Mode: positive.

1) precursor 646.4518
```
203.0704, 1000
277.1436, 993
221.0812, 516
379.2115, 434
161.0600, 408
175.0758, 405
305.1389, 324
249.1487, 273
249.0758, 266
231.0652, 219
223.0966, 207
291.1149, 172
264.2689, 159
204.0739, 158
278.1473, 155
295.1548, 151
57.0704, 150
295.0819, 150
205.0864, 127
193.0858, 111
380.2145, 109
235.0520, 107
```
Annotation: Ion formula probably C34H64NO10+. A better scan would help confirm this. Confidence 0.61. Retention time: 427 s.

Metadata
Organism or sample type: Homo sapiens
Acquired on: Q Exactive
Sample: material: human milk
